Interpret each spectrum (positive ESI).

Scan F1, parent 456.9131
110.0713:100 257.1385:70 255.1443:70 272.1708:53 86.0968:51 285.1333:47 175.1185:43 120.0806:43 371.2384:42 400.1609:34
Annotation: Low-mass fragments fit 86.0968 C5H12N+. Elutes at 3.8 min.

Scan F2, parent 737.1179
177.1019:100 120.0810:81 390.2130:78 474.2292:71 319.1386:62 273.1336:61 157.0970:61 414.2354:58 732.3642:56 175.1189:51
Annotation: Low-mass fragments fit 157.0970 C7H13N2O2+. Elutes at 3.8 min.

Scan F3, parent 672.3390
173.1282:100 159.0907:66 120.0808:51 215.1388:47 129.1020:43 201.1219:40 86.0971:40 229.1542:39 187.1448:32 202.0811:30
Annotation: Low-mass fragments fit 86.0971 C5H12N+. Elutes at 3.8 min.

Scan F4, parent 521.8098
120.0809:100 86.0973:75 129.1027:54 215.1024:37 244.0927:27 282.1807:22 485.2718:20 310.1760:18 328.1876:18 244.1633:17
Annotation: Unknown. Elutes at 3.9 min.

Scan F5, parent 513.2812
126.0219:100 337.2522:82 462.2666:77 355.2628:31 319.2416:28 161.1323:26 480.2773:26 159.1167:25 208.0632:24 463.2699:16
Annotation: Low-mass fragments fit 161.1323 C12H17+, 159.1167 C12H15+. Elutes at 3.9 min.

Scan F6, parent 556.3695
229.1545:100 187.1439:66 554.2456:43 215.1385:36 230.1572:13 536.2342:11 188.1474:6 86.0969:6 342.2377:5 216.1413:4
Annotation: Ion C27H50N5O7+, likely [M+H]+ of C27H49N5O7; structure open. Likely class: Polypeptides. This scan alone may not settle the call. Elutes at 3.9 min.
Fragment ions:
- 342.2377 C17H32N3O4+
- 229.1545 C11H21N2O3+
- 215.1385 C10H19N2O3+
- 187.1439 C9H19N2O2+
- 86.0969 C5H12N+

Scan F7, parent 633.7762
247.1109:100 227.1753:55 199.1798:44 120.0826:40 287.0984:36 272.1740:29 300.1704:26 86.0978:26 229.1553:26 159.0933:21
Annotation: Unknown. Elutes at 4.0 min.

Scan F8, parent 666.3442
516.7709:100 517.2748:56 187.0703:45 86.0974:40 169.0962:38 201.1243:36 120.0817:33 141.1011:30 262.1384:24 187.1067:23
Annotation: Unassigned. Elutes at 4.1 min.

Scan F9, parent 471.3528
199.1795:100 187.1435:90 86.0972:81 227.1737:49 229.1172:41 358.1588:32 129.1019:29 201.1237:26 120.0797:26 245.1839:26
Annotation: Tentative composition C24H47N4O5+. Elutes at 4.1 min.
Fragment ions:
- 229.1172 C10H17N2O4+
- 201.1237 C9H17N2O3+
- 199.1795 C11H23N2O+
- 187.1435 C9H19N2O2+
- 86.0972 C5H12N+

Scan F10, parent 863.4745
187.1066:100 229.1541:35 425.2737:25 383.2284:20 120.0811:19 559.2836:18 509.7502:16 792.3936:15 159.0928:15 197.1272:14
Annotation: Unassigned. Elutes at 4.1 min.

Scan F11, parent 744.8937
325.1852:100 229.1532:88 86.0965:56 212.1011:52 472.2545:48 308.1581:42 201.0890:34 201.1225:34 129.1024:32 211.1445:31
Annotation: Low-mass fragments fit 86.0965 C5H12N+. Elutes at 4.1 min.

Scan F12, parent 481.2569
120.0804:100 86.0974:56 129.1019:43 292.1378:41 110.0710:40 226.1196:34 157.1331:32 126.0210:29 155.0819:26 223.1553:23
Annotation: Low-mass fragments fit 110.0710 C5H8N3+. Elutes at 4.1 min.

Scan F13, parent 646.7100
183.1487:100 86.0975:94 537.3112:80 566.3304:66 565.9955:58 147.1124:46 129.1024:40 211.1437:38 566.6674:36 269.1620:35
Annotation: Low-mass fragments fit 147.1124 C6H15N2O2+. Elutes at 4.1 min.

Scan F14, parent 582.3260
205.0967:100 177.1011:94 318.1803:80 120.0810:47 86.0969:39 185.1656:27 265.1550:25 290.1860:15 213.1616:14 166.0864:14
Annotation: Ion C31H44N5O6+, likely [M+H]+ of C31H43N5O6; structure open. This scan alone may not settle the call. Elutes at 4.3 min.
Chance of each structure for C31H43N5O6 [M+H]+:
- 16% CCC(C)C(NC(=O)C(Cc1ccccc1)NC(=O)CN)C(=O)NC(C(=O)NC(Cc1ccccc1)C(=O)O)C(C)C (in silico)
- 84% none of these
Fragment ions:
- 318.1803 C17H24N3O3+
- 290.1860 C16H24N3O2+
- 265.1550 C14H21N2O3+
- 205.0967 C11H13N2O2+
- 185.1656 C10H21N2O+
- 166.0864 C9H12NO2+
- 86.0969 C5H12N+

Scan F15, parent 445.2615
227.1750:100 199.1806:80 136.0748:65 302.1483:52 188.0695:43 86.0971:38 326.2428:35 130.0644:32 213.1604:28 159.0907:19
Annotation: Low-mass fragments fit 159.0907 C10H11N2+, 130.0644 C9H8N+, 86.0971 C5H12N+. Elutes at 4.4 min.

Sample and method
Species: Mus musculus
Mass spectrometer: impact
Method: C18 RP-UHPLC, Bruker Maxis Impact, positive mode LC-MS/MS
